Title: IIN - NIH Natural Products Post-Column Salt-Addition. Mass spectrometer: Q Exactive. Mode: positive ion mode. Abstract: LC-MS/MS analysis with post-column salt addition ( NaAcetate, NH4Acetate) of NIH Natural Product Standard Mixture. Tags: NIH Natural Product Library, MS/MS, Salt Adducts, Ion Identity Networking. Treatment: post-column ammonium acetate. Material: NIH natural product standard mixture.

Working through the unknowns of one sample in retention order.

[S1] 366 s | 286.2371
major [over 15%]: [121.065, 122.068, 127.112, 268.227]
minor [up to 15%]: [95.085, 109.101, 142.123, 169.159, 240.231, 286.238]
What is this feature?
A weak lead: FA 12:1;O2 amide of isobutylamine, C16H31NO3, [M+H]+. (p = 0.63).
Peaks: 95.085 = C7H11+; 109.101 = C8H13+; 121.065 = C8H9O+; 127.112 = C8H15O+; 142.123 = C8H16NO+; 169.159 = C11H21O+; 240.231 = C15H30NO+ (CH2O2 lost); 268.227 = C16H30NO2+ (H2O lost); 286.238 = C16H32NO3+ precursor

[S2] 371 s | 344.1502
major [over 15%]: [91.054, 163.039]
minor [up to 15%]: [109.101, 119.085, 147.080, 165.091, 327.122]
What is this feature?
Tentatively CC(=CCOc1ccc2ccc(=O)oc2c1)CC1C=C(C)C(=O)O1 (C19H18O5, [M+NH4]+). Class: Coumarins and derivatives. (p = 0.57).
Peaks: 91.054 = C7H7+; 109.101 = C8H13+; 119.085 = C9H11+; 147.080 = C10H11O+; 163.039 = C9H7O3+; 165.091 = C10H13O2+; 327.122 = C19H19O5+ (NH3 lost)
Structure candidates for C19H18O5 [M+NH4]+, most likely first: CC(=CCOc1ccc2ccc(=O)oc2c1)CC1C=C(C)C(=O)O1 0.57; Geiparvarin, CC(=CCOc1ccc2ccc(=O)oc2c1)C1=CC(=O)C(C)(C)O1 0.16; CC(=CCOc1ccc2ccc(=O)oc2c1)C(=O)C#CC(C)(C)O 0.05; something else 0.22

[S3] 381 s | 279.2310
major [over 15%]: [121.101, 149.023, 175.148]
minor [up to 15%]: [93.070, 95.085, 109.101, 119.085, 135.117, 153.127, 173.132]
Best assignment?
Composition C18H31O2+; not identified further. Much of the strong signal is not assigned to this ion.

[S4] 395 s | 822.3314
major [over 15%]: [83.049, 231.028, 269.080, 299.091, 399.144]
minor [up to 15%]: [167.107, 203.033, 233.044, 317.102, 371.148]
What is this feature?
Low-mass fragments fit 167.107 C10H15O2+, 83.049 C5H7O+.

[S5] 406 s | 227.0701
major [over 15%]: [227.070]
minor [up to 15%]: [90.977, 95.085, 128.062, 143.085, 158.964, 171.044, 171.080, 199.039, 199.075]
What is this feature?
Ion C14H11O3+, likely [M+H]+ of C14H10O3; structure open. (p = 0.76).
Peaks: 128.062 = C10H8+•; 143.085 = C11H11+ (C3O3 lost); 171.044 = C11H7O2+ (C3H4O lost); 171.080 = C12H11O+ (C2O2 lost); 199.039 = C12H7O3+ (C2H4 lost); 199.075 = C13H11O2+ (CO lost); 227.070 = C14H11O3+ precursor

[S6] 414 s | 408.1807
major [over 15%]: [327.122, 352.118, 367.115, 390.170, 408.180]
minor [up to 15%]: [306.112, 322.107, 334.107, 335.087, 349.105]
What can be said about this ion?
Precursor loses H2O to 390.170, C4H8 to 352.118.

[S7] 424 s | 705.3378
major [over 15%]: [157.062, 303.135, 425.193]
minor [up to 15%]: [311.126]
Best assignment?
Ranked ion formulas (unconfirmed): C42H50NaO8+ 0.15.

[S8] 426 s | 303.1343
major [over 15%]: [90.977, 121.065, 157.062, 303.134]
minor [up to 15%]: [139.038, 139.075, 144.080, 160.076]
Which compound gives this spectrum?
Low-mass fragments fit 139.038 C7H7O3+, 121.065 C8H9O+. Ranked ion formulas (unconfirmed): C16H19N2O4+ 0.15.

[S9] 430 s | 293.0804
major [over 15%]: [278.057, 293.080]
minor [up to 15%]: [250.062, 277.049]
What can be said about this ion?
Tentatively karanjin, COc1c(-c2ccccc2)oc2c(ccc3occc32)c1=O (C18H12O4, [M+H]+). (p = 0.53).
Peaks: 277.049 = C17H9O4+ (CH4 lost); 278.057 = C17H10O4+•; 293.080 = C18H13O4+ precursor
Structure candidates for C18H12O4 [M+H]+, most likely first: karanjin, COc1c(-c2ccccc2)oc2c(ccc3occc32)c1=O 0.53; 7-methoxy-8-phenylfuro[3,2-h]chromen-6-one, COc1c(-c2ccccc2)oc2c(ccc3ccoc32)c1=O 0.13; Ponganone XI, COc1c(-c2ccccc2)oc2cc3occc3cc2c1=O 0.09; CCc1c(C2=C=CC=C2)oc2c(cc(O)c3occc32)c1=O (in silico) 0.04; something else 0.21

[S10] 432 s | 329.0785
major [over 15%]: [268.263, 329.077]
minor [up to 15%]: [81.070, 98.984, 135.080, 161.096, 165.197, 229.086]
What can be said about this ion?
Low-mass fragments fit 135.080 C9H11O+, 81.070 C6H9+.

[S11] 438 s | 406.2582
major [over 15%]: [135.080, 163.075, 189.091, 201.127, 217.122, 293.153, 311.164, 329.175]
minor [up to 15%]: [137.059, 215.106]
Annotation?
Ion C23H36NO5+, likely [M+NH4]+ of C23H32O5; structure open. (p = 0.78).
Peaks: 135.080 = C9H11O+; 137.059 = C8H9O2+; 163.075 = C10H11O2+; 189.091 = C12H13O2+; 201.127 = C14H17O+; 215.106 = C14H15O2+; 217.122 = C14H17O2+; 293.153 = C20H21O2+; 311.164 = C20H23O3+ (C3H13NO2 lost); 329.175 = C20H25O4+ (C3H11NO lost)

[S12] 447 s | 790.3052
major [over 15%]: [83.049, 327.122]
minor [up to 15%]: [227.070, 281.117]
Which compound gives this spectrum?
[2M+NH4]+ of C21H22O7; probably CC=C(C)C(=O)OC1c2c(ccc3ccc(=O)oc23)OC(C)(C)C1OC(C)=O or a near isomer. Class: Coumarins and derivatives. Another ion of the same compound would help confirm this. (p = 0.85).
Peaks: 83.049 = C5H7O+; 227.070 = C14H11O3+; 281.117 = C18H17O3+; 327.122 = C19H19O5+

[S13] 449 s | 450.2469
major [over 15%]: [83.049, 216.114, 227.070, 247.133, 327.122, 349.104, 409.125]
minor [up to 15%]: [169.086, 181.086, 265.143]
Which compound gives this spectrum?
Low-mass fragments fit 169.086 C9H13O3+, 83.049 C5H7O+.

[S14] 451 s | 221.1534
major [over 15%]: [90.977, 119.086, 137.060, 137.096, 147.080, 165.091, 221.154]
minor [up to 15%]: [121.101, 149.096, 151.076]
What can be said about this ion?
Tentatively 2,6-Di-tert-butyl-1,4-benzoquinone, CC(C)(C)C1=CC(=O)C=C(C(C)(C)C)C1=O (C14H20O2, [M+H]+). (p = 0.62).
Peaks: 119.086 = C9H11+; 121.101 = C9H13+; 137.060 = C8H9O2+ (C6H12 lost); 137.096 = C9H13O+ (C5H8O lost); 147.080 = C10H11O+ (C4H10O lost); 149.096 = C10H13O+ (C4H8O lost); 151.076 = C9H11O2+ (C5H10 lost); 165.091 = C10H13O2+ (C4H8 lost); 221.154 = C14H21O2+ precursor
Structure candidates for C14H20O2 [M+H]+, most likely first: 2,6-Di-tert-butyl-1,4-benzoquinone, CC(C)(C)C1=CC(=O)C=C(C(C)(C)C)C1=O 0.62; CC(C)(C)C1=CC(=O)C(C(C)(C)C)=CC1=O 0.07; 2,2,5,7,8-Pentamethyl-6-chromanol, Cc1c(C)c2c(c(C)c1O)CCC(C)(C)O2 0.06; 2,6-di(butan-2-yl)cyclohexa-2,5-diene-1,4-dione, CCC(C)C1=CC(=O)C=C(C(C)CC)C1=O 0.04; something else 0.21

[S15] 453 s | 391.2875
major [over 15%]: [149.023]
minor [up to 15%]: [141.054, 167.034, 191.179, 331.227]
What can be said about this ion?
Ranked ion formulas (unconfirmed): C21H43O4S+ 0.59. If right, neutral C21H42O4S, [M+H]+. Assuming C21H43O4S+: assigned ions: 191.179 C14H23+, 141.054 C7H9O3+.

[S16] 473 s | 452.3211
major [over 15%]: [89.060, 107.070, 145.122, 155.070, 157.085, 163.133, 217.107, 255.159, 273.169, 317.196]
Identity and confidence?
[M+NH4]+ of C22H42O8, probably Bis[2-(2-butoxyethoxy)ethyl] hexandioate, CCCCOCCOCCOC(=O)CCCCC(=O)OCCOCCOCCCC. (p = 0.70).
Peaks: 89.060 = C4H9O2+; 107.070 = C4H11O3+; 145.122 = C8H17O2+ (piece *CCOCCOCCCC); 155.070 = C8H11O3+; 157.085 = C8H13O3+; 163.133 = C8H19O3+ (piece *OCCOCCOCCCC); 217.107 = C10H17O5+
Structure candidates for C22H42O8 [M+NH4]+, most likely first: Bis[2-(2-butoxyethoxy)ethyl] hexandioate, CCCCOCCOCCOC(=O)CCCCC(=O)OCCOCCOCCCC 0.70; bis[2-(2-butoxyethoxy)ethyl] 2-propylpropanedioate, CCCCOCCOCCOC(=O)C(CCC)C(=O)OCCOCCOCCCC 0.03; something else 0.27

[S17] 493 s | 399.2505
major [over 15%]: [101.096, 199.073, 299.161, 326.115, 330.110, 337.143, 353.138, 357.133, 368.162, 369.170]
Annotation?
Best ion formula, uncertain: C18H40O7P+. Much of the strong signal is not assigned to this ion.

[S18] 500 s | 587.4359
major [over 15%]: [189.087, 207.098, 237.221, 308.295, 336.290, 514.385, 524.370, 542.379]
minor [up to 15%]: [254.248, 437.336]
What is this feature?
Precursor loses C2H7N to 542.379. Ranked ion formulas (unconfirmed): C30H59N4O7+ 0.09.

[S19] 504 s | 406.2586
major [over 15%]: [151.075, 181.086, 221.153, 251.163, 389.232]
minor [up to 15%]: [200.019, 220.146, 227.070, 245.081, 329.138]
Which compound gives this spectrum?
[M+NH4]+ of C23H32O5, probably COc1ccc(CC(C)C(C)Cc2cc(OC)c(OC)c(OC)c2)cc1OC. (p = 0.75).
Peaks: 151.075 = C9H11O2+ (piece *Cc1ccc(OC)c(OC)c1); 181.086 = C10H13O3+ (piece *Cc1cc(OC)c(OC)c(OC)c1); 221.153 = C14H21O2+ (piece *CC(C)C(C)Cc1ccc(OC)c(OC)c1); 251.163 = C15H23O3+ (piece *CC(C)C(C)Cc1cc(OC)c(OC)c(OC)c1); 389.232 = C23H33O5+ (NH3 lost)
Structure candidates for C23H32O5 [M+NH4]+, most likely first: COc1ccc(CC(C)C(C)Cc2cc(OC)c(OC)c(OC)c2)cc1OC 0.75; something else 0.25

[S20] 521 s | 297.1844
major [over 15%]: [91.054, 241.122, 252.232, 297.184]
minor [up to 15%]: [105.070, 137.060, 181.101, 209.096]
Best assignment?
Tentatively 3-methoxy-5-(2-phenylethyl)-2-prenylphenol, COc1cc(CCc2ccccc2)cc(O)c1CC=C(C)C (C20H24O2, [M+H]+). (p = 0.60).
Peaks: 91.054 = C7H7+; 105.070 = C8H9+; 137.060 = C8H9O2+; 181.101 = C14H13+; 209.096 = C15H13O+ (C5H12O lost); 241.122 = C16H17O2+ (C4H8 lost); 297.184 = C20H25O2+ precursor
Structure candidates for C20H24O2 [M+H]+, most likely first: 3-methoxy-5-(2-phenylethyl)-2-prenylphenol, COc1cc(CCc2ccccc2)cc(O)c1CC=C(C)C 0.60; COc1cc(CCc2ccccc2)c2c(c1)OC(C)(C)CC2 0.03; something else 0.37

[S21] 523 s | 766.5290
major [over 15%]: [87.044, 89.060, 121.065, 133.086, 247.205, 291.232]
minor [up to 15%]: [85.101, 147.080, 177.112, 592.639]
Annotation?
Tentatively CCCCCCCCCc1ccc(OCCOCCOCCOCCOCCOCCOCCOCCOCCOCCOCCOCCO)cc1 or a related isomer (C39H72O13, [M+NH4]+). (p = 0.52).
Peaks: 85.101 = C6H13+; 87.044 = C4H7O2+; 89.060 = C4H9O2+; 121.065 = C8H9O+; 133.086 = C6H13O3+; 147.080 = C10H11O+; 177.112 = C8H17O4+; 247.205 = C17H27O+; 291.232 = C19H31O2+
Structure candidates for C39H72O13 [M+NH4]+, most likely first: CCCCCCCCCc1ccc(OCCOCCOCCOCCOCCOCCOCCOCCOCCOCCOCCOCCO)cc1 0.33; CCCCCCC(C)(C)c1ccc(OCCOCCOCCOCCOCCOCCOCCOCCOCCOCCOCCOCCO)cc1 0.04; something else 0.63

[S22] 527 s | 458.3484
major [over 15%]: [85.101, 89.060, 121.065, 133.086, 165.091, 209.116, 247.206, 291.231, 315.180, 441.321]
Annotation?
Tentatively CCCCCCCCCc1ccc(OCCOCCOCCOCCOCCO)cc1 or a related isomer (C25H44O6, [M+NH4]+). Class: Benzene and substituted derivatives. (p = 0.51).
Peaks: 85.101 = C6H13+; 121.065 = C8H9O+; 165.091 = C10H13O2+; 209.116 = C12H17O3+; 247.206 = C17H27O+; 315.180 = C16H27O6+; 441.321 = C25H45O6+ (NH3 lost)
Structure candidates for C25H44O6 [M+NH4]+, most likely first: CCCCCCC(C)(C)c1ccc(OCCOCCOCCOCCOCCO)cc1 0.28; CCCCCCCCCc1ccc(OCCOCCOCCOCCOCCO)cc1 0.14; something else 0.58

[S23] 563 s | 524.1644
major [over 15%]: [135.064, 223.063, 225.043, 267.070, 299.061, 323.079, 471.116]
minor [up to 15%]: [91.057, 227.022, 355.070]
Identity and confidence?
Likely siloxane background ion. (p = 0.95)

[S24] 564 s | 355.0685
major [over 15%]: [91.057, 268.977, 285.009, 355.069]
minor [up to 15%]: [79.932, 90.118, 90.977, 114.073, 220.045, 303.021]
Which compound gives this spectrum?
Likely siloxane background ion. This scan alone may not settle the call. (p = 0.93)

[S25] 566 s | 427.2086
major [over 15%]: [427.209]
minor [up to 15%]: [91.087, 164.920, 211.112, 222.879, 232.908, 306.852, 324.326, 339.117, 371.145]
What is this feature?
Best ion formula, uncertain: C23H32NaO6+.

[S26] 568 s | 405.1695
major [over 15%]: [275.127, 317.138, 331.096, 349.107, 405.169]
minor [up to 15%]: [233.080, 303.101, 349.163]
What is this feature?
[M+H]+ of C25H24O5; probably osajin, CC(C)=CCc1c2c(c3occ(-c4ccc(O)cc4)c(=O)c3c1O)C=CC(C)(C)O2 or a near isomer. Class: Isoflavonoids. (p = 0.74).
Peaks: 233.080 = C13H13O4+; 275.127 = C16H19O4+; 303.101 = C20H15O3+; 317.138 = C18H21O5+ (C7H4 lost); 331.096 = C21H15O4+ (C4H10O lost); 349.107 = C21H17O5+ (C4H8 lost); 405.169 = C25H25O5+ precursor
Structure candidates for C25H24O5 [M+H]+, most likely first: osajin, CC(C)=CCc1c2c(c3occ(-c4ccc(O)cc4)c(=O)c3c1O)C=CC(C)(C)O2 0.11; Warangalone, CC(C)=CCc1c2c(c(O)c3c(=O)c(-c4ccc(O)cc4)coc13)C=CC(C)(C)O2 0.03; Isoosajin, CC1(C)C=Cc2c(c3c(c4c(=O)c(-c5ccc(O)cc5)coc24)OC(C)(C)CC3)O1 0.03; something else 0.83

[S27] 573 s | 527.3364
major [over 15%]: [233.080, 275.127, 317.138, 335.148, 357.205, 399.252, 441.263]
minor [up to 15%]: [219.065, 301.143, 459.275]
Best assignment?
Tentatively C=C(C)C(CC=C(C)C)CC1(CC=C(C)C)C(=O)C2=C(OC(C)C(C)C2=O)C(C(CCC)CC(=O)O)=C1O or a related isomer (C32H46O6, [M+H]+). (p = 0.51).
Peaks: 219.065 = C12H11O4+; 233.080 = C13H13O4+; 275.127 = C16H19O4+; 301.143 = C18H21O4+; 317.138 = C18H21O5+; 335.148 = C18H23O6+; 357.205 = C22H29O4+; 399.252 = C25H35O4+; 441.263 = C27H37O5+ (C5H10O lost)
Structure candidates for C32H46O6 [M+H]+, most likely first: C=C(C)C(CC=C(C)C)CC1(CC=C(C)C)C(=O)C2=C(OC(C)C(C)C2=O)C(C(CCC)CC(=O)O)=C1O 0.37; C=C(C)C1CC(CC2(CC=C(C)C)C(=O)C3=C(OC(C)C(C)C3=O)C(C(CCC)CC(=O)O)=C2O)C1(C)C 0.14; C=C(C)CCC(CC1(CC=C(C)C)C(=O)C(C(CCC)CC(=O)O)=C(O)C2=C1OC(C)C(C)C2=O)C(=C)C 0.06; C=C(C)C1CC(CC2(CC=C(C)C)C(=O)C(C(CCC)CC(=O)O)=C(O)C3=C2OC(C)C(C)C3=O)C1(C)C 0.04; something else 0.39

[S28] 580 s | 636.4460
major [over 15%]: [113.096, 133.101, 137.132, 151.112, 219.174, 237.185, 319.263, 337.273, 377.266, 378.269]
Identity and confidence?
Best ion formula, uncertain: C36H62NO8+. (p = 0.54).
Peaks: 113.096 = C7H13O+; 133.101 = C10H13+; 137.132 = C10H17+; 151.112 = C10H15O+; 219.174 = C15H23O+; 237.185 = C15H25O2+; 319.263 = C21H35O2+; 337.273 = C21H37O3+

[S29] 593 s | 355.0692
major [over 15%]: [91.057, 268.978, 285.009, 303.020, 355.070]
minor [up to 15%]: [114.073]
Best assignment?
Likely siloxane background ion. (p = 0.95)

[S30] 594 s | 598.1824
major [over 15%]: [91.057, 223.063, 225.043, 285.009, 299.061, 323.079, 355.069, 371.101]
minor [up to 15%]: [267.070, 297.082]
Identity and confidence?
Likely siloxane background ion. (p = 0.95)
